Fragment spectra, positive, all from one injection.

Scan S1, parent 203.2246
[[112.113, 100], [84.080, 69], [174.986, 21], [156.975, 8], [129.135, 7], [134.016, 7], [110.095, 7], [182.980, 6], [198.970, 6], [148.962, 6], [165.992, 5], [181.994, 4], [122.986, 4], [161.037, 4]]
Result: Likely Spermine, NCCCNCCCCNCCCN (C10H26N4, [M+H]+). Some main peaks are unassigned, so the spectrum may be mixed. RT 0.3 min.

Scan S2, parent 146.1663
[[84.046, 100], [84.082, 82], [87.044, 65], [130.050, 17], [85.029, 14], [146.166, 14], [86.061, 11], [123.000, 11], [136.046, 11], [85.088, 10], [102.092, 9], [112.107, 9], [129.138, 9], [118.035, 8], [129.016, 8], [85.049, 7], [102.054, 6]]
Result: Ion formula C7H20N3+; adduct and structure open. A better scan would help confirm this. Some main peaks are unassigned, so the spectrum may be mixed. RT 0.4 min.

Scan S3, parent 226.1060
[[142.087, 100] C7H12NO2+ (C2H5NaO2 lost), [114.056, 26] C5H8NO2+ (C4H9NaO2 lost), [114.091, 13] C6H12NO+ (C3H5NaO3 lost), [96.080, 13] C6H10N+ (C3H7NaO4 lost), [110.069, 9], [116.069, 8] C5H10NO2+ (C4H7NaO2 lost), [102.059, 5], [112.052, 5], [124.073, 5] C5H11NNaO+ (C4H6O3 lost), [98.067, 4], [100.022, 3], [141.103, 3], [153.069, 3], [186.000, 3], [199.011, 3], [185.012, 3], [165.989, 3], [83.057, 3]]
Result: C9H17NNaO4+; most likely C9H17NO4 as [M+Na]+. No structure assigned. Another ion of the same compound would help confirm this. Estimated probability 0.71. RT 0.4 min.

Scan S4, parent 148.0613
[[84.043, 100] C4H6NO+ (CH2O2 + H2O lost), [105.043, 17], [103.055, 16], [121.032, 14], [114.977, 11], [101.062, 11], [130.051, 10] C5H8NO3+ (H2O lost), [131.050, 9], [95.048, 8], [101.024, 7] C4H5O3+ (CH5NO lost), [102.057, 6], [107.059, 5], [91.048, 4]]
Result: Likely glutamic acid, NC(CCC(=O)O)C(=O)O (C5H9NO4, [M+H]+). Class: Carboxylic acids and derivatives. A better scan would help confirm this. Estimated probability 0.87. RT 0.7 min.
Chance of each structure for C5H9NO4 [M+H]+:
  glutamic acid, NC(CCC(=O)O)C(=O)O 87%
  other 13%

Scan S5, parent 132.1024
[[86.096, 100] C5H12N+ (CH2O2 lost), [90.056, 33] C3H8NO2+ (C3H6 lost), [95.050, 23], [103.055, 16], [104.058, 8], [86.991, 8], [105.046, 8], [87.075, 4], [87.053, 3]]
Result: Tentatively Leucine, CC(C)CC(N)C(=O)O or a related isomer (C6H13NO2, [M+H]+). Class: Carboxylic acids and derivatives. Estimated probability 0.55. RT 0.8 min.
Chance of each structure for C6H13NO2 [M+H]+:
  Leucine, CC(C)CC(N)C(=O)O 55%
  other 45%

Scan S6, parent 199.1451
[[100.076, 100] C5H10NO+ (C5H9NO lost), [181.097, 15], [84.080, 10] C5H10N+ (C5H9NO2 lost), [82.065, 10] C5H8N+ (C5H11NO2 lost), [123.057, 10], [153.100, 7], [135.091, 6] C8H11N2+ (C2H8O2 lost), [105.071, 6] C8H9+ (C2H10N2O2 lost), [172.943, 6], [84.043, 6] C4H6NO+ (C6H13NO lost), [80.049, 6] C5H6N+ (C5H13NO2 lost), [90.949, 6], [107.002, 3], [130.078, 3]]
Result: Best ion formula, uncertain: C10H19N2O2+. Estimated probability 0.81. RT 0.9 min.

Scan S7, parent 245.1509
[[120.081, 100] C8H10N+ (C3H11NO4 lost), [86.097, 36] C5H12N+ (C6H9NO4 lost), [86.060, 32] C4H8NO+ (C7H13NO3 lost), [77.041, 17], [223.000, 16], [93.074, 15], [190.960, 15], [177.007, 14], [108.960, 14], [142.088, 14], [82.926, 13], [84.048, 13], [132.069, 13], [145.052, 12], [108.069, 12], [127.046, 12], [208.934, 11], [119.001, 11]]
Result: Ion formula C11H21N2O4+; adduct and structure open. Class: Carboxylic acids and derivatives. A better scan would help confirm this. Estimated probability 0.96. RT 1.0 min.

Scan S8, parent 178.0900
[[100.077, 100] C5H10NO+ (C2H6OS lost), [149.027, 23], [123.064, 18], [167.033, 17], [133.968, 14], [121.034, 14], [135.942, 13], [93.035, 12] C6H5O+ (CH11NOS lost), [136.079, 11] C5H14NOS+ (C2H2O lost), [172.939, 10], [106.991, 9], [145.092, 6], [91.053, 4] C7H7+ (H9NO2S lost)]
Result: Best ion formula, uncertain: C7H16NO2S+. A better scan would help confirm this. Estimated probability 0.73. RT 1.2 min.

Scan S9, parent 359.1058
[[261.128, 100] C11H21N2O3S+ (H3PO4 lost), [84.080, 27] C5H10N+, [142.085, 27] C7H12NO2+, [159.056, 19], [158.103, 18], [184.097, 18] C9H14NO3+ (C2H10NO4PS lost), [197.107, 16] C6H18N2O3P+ (C5H6O4S lost), [262.136, 16], [256.173, 15], [124.077, 14] C7H10NO+, [84.045, 12] C4H6NO+, [356.982, 12], [110.069, 12], [175.051, 12], [194.033, 12], [243.066, 11], [321.676, 10], [132.049, 10] C5H10NOS+]
Result: C11H24N2O7PS+; most likely C11H23N2O7PS as [M+H]+. No structure assigned. Estimated probability 0.88. RT 1.5 min.
Chance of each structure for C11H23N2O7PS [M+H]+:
  Phosphopantetheine, CC(C)(COP(=O)(O)O)C(O)C(=O)NCCC(=O)NCCS 46%
  4'-Phosphopantetheine, CC(C)(COO[PH](=O)O)C(O)C(=O)NCCC(=O)NCCS 4%
  CC(C)(CO)C(OP(=O)(O)O)C(=O)NCCC(=O)NCCS 4%
  other 46%

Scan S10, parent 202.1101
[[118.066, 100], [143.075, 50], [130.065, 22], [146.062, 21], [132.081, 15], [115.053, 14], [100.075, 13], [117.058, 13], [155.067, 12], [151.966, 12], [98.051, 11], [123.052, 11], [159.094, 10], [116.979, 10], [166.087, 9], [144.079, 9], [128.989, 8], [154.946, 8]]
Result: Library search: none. No confident formula. By mass alone: 132.081 C9H10N+, 130.065 C9H8N+. RT 1.7 min.

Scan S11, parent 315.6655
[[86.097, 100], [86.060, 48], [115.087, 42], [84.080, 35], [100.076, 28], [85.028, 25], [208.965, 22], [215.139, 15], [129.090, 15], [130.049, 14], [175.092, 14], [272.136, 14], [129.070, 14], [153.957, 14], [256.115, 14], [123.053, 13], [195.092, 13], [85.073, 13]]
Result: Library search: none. No confident formula. By mass alone: 115.087 C5H11N2O+, 86.097 C5H12N+, 86.060 C4H8NO+, 84.080 C5H10N+. RT 1.9 min.

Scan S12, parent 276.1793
[[85.029, 100] C4H5O2+ (C9H21NO3 lost), [91.051, 26], [120.079, 25] C8H10N+ (C5H16O5 lost), [84.079, 21], [149.031, 17], [86.057, 16], [102.055, 14] C4H8NO2+ (C9H18O3 lost), [126.026, 13], [88.039, 13] C3H6NO2+ (C10H20O3 lost), [144.082, 13] C10H10N+ (C3H16O5 lost), [87.963, 12], [121.038, 12], [270.938, 12], [110.072, 11], [112.980, 11], [223.085, 11], [107.949, 10], [119.087, 10] C9H11+ (C4H15NO5 lost)]
Result: Best ion formula, uncertain: C13H26NO5+. A better scan would help confirm this. Estimated probability 0.73. RT 1.9 min.

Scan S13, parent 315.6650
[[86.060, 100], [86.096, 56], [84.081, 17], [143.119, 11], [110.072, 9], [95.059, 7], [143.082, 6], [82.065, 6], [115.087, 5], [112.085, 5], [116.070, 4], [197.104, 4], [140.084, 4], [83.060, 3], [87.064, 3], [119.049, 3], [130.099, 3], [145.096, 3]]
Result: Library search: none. No confident formula. By mass alone: 115.087 C5H11N2O+, 86.096 C5H12N+, 86.060 C4H8NO+, 84.081 C5H10N+. RT 2.3 min.

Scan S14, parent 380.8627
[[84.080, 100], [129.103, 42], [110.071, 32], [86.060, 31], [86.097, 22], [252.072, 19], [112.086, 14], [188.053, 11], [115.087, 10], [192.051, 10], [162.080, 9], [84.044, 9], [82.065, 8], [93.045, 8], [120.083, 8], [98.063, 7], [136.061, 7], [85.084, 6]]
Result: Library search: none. No confident formula. By mass alone: 115.087 C5H11N2O+, 86.097 C5H12N+, 86.060 C4H8NO+, 84.080 C5H10N+. RT 2.3 min.

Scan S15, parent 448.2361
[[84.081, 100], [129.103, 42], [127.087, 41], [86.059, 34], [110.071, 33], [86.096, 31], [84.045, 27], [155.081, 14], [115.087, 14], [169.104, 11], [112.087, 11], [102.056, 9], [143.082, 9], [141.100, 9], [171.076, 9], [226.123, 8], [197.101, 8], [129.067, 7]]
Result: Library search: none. No confident formula. By mass alone: 115.087 C5H11N2O+, 102.056 C4H8NO2+, 86.096 C5H12N+, 86.059 C4H8NO+, 84.081 C5H10N+, 84.045 C4H6NO+. RT 2.3 min.

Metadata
Organism or sample type: Mus musculus
Mass spectrometer: maXis
This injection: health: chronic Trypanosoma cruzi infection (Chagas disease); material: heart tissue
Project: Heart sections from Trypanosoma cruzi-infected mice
